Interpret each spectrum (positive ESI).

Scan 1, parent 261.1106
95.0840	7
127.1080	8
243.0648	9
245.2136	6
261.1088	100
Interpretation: Tentative composition C13H18NaO4+. Another ion of the same compound would help confirm this. Retention 7.8 min.

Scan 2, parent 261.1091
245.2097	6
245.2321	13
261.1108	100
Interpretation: Tentative composition C13H18NaO4+. Another ion of the same compound would help confirm this. Retention 7.9 min.

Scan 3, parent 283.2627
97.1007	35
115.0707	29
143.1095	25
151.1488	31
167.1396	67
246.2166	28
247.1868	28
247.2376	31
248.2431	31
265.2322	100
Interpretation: Fragment formulas: 151.1488 C11H19+, 97.1007 C7H13+. Tentative composition C18H35O2+. Much of the strong signal is not assigned to this ion. Retention 8.0 min.

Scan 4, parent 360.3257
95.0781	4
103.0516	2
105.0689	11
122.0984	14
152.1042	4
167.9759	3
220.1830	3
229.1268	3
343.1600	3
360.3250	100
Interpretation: C24H42NO+; most likely C24H41NO as [M+H]+. No structure assigned. Retention 8.1 min.

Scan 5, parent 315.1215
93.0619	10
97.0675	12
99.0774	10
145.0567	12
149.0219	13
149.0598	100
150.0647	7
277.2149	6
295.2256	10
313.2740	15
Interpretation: Likely Diethylene glycol dibenzoate, O=C(OCCOCCOC(=O)c1ccccc1)c1ccccc1 (C18H18O5, [M+H]+). A better scan would help confirm this. Retention 7.7 min.
Structure candidates for C18H18O5 [M+H]+, most likely first: 0.87 Diethylene glycol dibenzoate, O=C(OCCOCCOC(=O)c1ccccc1)c1ccccc1; 0.13 other

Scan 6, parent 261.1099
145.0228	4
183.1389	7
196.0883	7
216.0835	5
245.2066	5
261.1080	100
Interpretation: Ion formula C13H18NaO4+; adduct and structure open. Another ion of the same compound would help confirm this. Retention 7.8 min.

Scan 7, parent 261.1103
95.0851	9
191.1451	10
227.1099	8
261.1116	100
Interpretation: Tentative composition C13H18NaO4+. Another ion of the same compound would help confirm this. Retention 7.6 min.

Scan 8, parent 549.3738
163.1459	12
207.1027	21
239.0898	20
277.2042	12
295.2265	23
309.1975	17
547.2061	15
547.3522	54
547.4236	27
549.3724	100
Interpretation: Ion formula C30H54NaO7+; adduct and structure open. Another ion of the same compound would help confirm this. Retention 7.9 min.

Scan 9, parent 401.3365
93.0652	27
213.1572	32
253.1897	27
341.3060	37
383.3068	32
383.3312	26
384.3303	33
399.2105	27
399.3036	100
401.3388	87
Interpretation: Tentative composition C27H45O2+. A better scan would help confirm this. Much of the strong signal is not assigned to this ion. Retention 8.0 min.

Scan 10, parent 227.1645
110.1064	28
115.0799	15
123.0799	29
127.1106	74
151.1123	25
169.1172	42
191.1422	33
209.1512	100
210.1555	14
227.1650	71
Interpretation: Ion formula C13H23O3+; adduct and structure open. A better scan would help confirm this. Retention 7.6 min.

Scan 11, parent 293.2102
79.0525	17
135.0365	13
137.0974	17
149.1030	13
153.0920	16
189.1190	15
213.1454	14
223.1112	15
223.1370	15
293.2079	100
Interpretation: Main product ions: 153.0920 C9H13O2+, 137.0974 C9H13O+, 79.0525 C6H7+. Tentative composition C18H29O3+. Much of the strong signal is not assigned to this ion. Retention 7.6 min.

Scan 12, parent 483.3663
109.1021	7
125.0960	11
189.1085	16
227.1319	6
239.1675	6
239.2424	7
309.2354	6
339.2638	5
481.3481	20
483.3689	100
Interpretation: Ion formula C28H51O6+; adduct and structure open. Another ion of the same compound would help confirm this. Retention 7.8 min.

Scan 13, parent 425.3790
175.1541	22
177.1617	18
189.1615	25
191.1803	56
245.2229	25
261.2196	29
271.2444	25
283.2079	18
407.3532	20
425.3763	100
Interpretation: Main product ions: 283.2079 C20H27O+, 271.2444 C20H31+, 261.2196 C18H29O+, 191.1803 C14H23+. Tentative composition C30H49O+. Much of the strong signal is not assigned to this ion. Retention 8.2 min.

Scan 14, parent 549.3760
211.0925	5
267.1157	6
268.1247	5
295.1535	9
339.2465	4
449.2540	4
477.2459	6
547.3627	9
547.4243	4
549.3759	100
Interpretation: Ion formula C30H54NaO7+; adduct and structure open. Another ion of the same compound would help confirm this. Retention 7.8 min.

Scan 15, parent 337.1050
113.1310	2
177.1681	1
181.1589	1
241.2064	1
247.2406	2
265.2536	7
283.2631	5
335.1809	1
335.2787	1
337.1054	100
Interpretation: Tentative composition C18H18NaO5+. Another ion of the same compound would help confirm this. Retention 8.2 min.

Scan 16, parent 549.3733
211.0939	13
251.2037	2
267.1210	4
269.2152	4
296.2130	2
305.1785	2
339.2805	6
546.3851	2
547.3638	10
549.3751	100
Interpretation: Ion formula C30H54NaO7+; adduct and structure open. Another ion of the same compound would help confirm this. Retention 7.8 min.

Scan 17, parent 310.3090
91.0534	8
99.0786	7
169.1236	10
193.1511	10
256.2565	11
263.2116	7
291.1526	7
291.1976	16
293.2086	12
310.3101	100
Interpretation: Tentative composition C20H40NO+. A better scan would help confirm this. Retention 8.0 min.

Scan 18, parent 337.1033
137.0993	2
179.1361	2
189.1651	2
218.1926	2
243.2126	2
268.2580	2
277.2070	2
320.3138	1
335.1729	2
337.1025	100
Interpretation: Tentative composition C18H18NaO5+. Another ion of the same compound would help confirm this. Retention 8.0 min.

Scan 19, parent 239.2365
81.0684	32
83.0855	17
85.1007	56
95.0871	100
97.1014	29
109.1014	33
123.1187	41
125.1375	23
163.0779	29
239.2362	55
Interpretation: Assigned ions: 109.1014 C8H13+, 95.0871 C7H11+, 85.1007 C6H13+, 81.0684 C6H9+. Tentative composition C16H31O+. Retention 7.6 min.
Structure candidates for C16H30O [M+H]+, most likely first: 0.15 Hexadec-8-en-2-one, CCCCCCCC=CCCCCCC(C)=O; 0.09 Hexadec-10-en-2-one, CCCCCC=CCCCCCCCC(C)=O; 0.06 14-Methylpentadec-10-en-2-one, CC(=O)CCCCCCCC=CCCC(C)C; 0.70 other

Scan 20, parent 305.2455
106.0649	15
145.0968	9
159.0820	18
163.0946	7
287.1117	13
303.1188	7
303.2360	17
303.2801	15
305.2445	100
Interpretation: Ion formula C18H34NaO2+; adduct and structure open. Another ion of the same compound would help confirm this. Retention 7.8 min.

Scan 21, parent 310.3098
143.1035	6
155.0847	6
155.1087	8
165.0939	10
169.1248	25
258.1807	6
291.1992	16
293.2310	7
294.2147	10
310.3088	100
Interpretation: Tentative composition C20H40NO+. A better scan would help confirm this. Retention 8.1 min.

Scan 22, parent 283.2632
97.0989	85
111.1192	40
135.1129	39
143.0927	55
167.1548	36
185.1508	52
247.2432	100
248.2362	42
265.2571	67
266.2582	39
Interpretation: Mass differences fit 2 H2O to 247.2432. Ion formula C18H35O2+; adduct and structure open. Much of the strong signal is not assigned to this ion. Retention 8.0 min.

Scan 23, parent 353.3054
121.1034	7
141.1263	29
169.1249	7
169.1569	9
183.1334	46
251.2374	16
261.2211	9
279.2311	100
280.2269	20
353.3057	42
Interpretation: Tentative composition C22H41O3+. A better scan would help confirm this. Retention 8.0 min.
Structure candidates for C22H40O3 [M+H]+, most likely first: 0.10 tert-butyl 9-oxooctadec-10-enoate, CCCCCCCC=CC(=O)CCCCCCCC(=O)OC(C)(C)C; 0.90 other

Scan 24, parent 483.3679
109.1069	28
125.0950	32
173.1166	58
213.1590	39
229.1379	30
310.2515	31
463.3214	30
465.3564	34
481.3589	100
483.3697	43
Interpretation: Mass differences fit H2O to 465.3564. Ion formula C28H51O6+; adduct and structure open. Another ion of the same compound would help confirm this. Much of the strong signal is not assigned to this ion. Retention 7.8 min.

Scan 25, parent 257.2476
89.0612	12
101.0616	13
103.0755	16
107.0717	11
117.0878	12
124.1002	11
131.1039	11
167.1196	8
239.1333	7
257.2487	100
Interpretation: Tentative composition C16H33O2+. Retention 7.7 min.

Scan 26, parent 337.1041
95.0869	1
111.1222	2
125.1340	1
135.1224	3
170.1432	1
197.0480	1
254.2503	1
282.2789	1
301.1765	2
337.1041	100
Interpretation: Tentative composition C18H18NaO5+. Another ion of the same compound would help confirm this. Retention 8.1 min.

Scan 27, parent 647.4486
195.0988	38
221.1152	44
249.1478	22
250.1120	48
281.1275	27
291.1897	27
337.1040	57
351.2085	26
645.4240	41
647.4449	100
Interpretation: C36H64NaO8+; most likely C36H64O8 as [M+Na]+. No structure assigned. A better scan would help confirm this. Retention 7.5 min.

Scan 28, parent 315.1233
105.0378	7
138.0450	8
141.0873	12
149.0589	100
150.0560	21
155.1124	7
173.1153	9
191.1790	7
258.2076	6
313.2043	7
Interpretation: C18H19O5+; most likely C18H18O5 as [M+H]+. No structure assigned. A better scan would help confirm this. Retention 7.5 min.
Structure candidates for C18H18O5 [M+H]+, most likely first: 0.15 Diethylene glycol dibenzoate, O=C(OCCOCCOC(=O)c1ccccc1)c1ccccc1; 0.85 other

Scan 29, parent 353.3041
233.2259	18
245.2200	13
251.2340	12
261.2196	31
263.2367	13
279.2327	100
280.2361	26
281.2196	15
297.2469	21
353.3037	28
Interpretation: Assigned ions: 279.2327 C18H31O2+, 263.2367 C18H31O+, 233.2259 C17H29+. Tentative composition C22H41O3+. Much of the strong signal is not assigned to this ion. Retention 8.1 min.

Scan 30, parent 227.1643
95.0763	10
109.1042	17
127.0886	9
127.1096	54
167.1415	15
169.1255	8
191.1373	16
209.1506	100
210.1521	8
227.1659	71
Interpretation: Ion formula C13H23O3+; adduct and structure open. A better scan would help confirm this. Retention 7.7 min.

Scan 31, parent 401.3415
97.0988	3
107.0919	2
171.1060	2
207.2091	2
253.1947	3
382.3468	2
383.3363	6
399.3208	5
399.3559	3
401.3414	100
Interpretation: Tentative composition C27H45O2+. Retention 8.2 min.

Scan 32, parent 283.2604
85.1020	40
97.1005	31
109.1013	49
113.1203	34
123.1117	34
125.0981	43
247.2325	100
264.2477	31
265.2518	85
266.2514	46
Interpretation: Mass differences fit H2O to 265.2518. Small ions: 97.1005 C7H13+. Retention 7.9 min.

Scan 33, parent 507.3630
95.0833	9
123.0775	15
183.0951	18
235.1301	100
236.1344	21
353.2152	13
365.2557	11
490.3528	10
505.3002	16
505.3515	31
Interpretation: Tentative composition C30H51O6+. May be an in-source fragment. Much of the strong signal is not assigned to this ion. Retention 7.9 min.

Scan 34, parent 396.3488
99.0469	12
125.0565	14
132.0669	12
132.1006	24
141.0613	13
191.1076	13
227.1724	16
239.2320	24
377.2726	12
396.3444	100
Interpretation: Tentative composition C24H46NO3+. A better scan would help confirm this. Retention 7.7 min.

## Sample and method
Organism or sample type: Homo sapiens
Instrument: maXis
Sample: treatment: decomposition of donor body outdoors; extract: 80% methanol; material: skin swab; clinical group: deceased; method: reverse phase C18, positive ESI, maXis II
Dataset: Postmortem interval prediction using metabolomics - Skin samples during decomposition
